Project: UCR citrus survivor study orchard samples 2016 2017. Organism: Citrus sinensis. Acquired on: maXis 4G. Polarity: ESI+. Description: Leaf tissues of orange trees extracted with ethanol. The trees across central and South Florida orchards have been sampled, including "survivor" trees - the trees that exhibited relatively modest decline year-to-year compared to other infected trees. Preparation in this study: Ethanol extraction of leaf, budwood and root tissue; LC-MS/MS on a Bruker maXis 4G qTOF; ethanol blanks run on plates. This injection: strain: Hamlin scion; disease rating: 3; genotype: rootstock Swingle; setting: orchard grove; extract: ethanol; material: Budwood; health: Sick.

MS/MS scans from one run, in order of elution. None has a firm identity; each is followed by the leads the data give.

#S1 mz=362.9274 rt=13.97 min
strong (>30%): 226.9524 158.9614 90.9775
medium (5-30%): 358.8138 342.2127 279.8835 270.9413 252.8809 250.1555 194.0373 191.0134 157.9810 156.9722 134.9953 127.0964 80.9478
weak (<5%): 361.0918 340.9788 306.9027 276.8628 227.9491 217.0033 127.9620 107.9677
Reads as inorganic or metal-containing ion. This scan alone may not settle the call.

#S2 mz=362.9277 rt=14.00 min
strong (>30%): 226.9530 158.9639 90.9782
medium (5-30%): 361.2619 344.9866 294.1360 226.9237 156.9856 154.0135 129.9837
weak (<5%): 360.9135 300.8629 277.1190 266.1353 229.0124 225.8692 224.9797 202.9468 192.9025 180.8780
Reads as inorganic or metal-containing ion. This scan alone may not settle the call.

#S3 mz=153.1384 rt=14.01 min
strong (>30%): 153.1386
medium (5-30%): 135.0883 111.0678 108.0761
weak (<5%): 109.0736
Ion formula probably C9H17N2+.

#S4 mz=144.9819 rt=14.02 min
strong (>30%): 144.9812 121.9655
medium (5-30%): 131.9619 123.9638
Reads as inorganic or metal-containing ion.

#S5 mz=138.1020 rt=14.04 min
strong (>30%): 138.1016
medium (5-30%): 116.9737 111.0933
The ion is C7H12N3+. This scan alone may not settle the call.

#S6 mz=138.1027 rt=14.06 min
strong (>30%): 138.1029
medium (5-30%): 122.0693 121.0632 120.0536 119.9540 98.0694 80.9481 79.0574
Ion formula probably C7H12N3+.

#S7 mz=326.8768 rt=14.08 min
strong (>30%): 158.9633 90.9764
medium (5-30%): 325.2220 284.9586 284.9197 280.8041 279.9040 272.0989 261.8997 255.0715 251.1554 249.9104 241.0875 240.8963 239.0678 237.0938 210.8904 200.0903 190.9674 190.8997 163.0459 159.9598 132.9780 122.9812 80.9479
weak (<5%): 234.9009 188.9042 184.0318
Reads as inorganic or metal-containing ion. This scan alone may not settle the call.

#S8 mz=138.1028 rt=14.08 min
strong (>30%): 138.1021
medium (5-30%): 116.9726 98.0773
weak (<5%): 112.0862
Ion formula probably C7H12N3+.

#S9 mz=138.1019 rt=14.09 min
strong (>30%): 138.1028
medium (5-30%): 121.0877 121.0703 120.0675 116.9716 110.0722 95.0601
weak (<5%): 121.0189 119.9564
C7H12N3+; most likely C7H11N3 as [M+H]+. No structure assigned.

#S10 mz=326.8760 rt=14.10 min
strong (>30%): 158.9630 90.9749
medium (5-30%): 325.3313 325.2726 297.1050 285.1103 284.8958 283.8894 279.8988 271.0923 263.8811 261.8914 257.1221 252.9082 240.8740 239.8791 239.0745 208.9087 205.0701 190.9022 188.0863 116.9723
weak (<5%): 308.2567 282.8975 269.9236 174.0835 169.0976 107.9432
Reads as inorganic or metal-containing ion. This scan alone may not settle the call.

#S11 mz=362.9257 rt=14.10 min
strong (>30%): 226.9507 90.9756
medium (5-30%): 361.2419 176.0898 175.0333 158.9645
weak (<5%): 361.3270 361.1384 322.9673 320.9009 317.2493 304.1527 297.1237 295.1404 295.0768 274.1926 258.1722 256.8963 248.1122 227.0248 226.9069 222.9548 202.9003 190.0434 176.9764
Reads as inorganic or metal-containing ion.

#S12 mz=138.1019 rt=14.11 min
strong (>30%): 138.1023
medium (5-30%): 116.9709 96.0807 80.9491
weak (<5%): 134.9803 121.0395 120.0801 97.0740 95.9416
The ion is C7H12N3+. This scan alone may not settle the call.

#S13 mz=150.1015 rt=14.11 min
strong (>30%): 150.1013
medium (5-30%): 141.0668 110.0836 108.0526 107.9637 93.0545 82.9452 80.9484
Ion formula probably C8H12N3+. This scan alone may not settle the call.

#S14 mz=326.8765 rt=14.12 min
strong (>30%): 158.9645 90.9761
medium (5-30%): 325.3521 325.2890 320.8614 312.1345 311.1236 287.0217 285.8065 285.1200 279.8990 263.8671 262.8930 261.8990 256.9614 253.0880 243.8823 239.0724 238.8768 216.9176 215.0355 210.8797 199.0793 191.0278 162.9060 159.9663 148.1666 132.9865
Reads as inorganic or metal-containing ion. This scan alone may not settle the call.

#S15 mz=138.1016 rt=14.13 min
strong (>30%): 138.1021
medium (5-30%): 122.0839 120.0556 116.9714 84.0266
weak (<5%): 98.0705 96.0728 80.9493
Ion formula probably C7H12N3+. This scan alone may not settle the call.

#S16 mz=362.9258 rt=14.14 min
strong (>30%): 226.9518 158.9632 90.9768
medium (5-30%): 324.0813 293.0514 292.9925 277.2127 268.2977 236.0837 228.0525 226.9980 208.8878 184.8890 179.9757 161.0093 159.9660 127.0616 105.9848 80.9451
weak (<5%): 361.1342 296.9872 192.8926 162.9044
Reads as inorganic or metal-containing ion.

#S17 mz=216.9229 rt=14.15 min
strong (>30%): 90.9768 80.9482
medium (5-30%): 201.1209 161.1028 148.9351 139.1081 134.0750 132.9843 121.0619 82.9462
Probably not a sample metabolite as such: salt cluster ion, C2O2ClF3Na3+.

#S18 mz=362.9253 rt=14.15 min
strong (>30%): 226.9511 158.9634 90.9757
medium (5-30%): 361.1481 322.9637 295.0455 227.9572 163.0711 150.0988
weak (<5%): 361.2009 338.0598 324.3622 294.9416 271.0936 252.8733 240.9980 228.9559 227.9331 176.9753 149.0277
Reads as inorganic or metal-containing ion.

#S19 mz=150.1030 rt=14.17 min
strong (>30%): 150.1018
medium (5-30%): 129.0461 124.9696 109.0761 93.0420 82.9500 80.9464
Ion formula probably C8H12N3+. This scan alone may not settle the call.
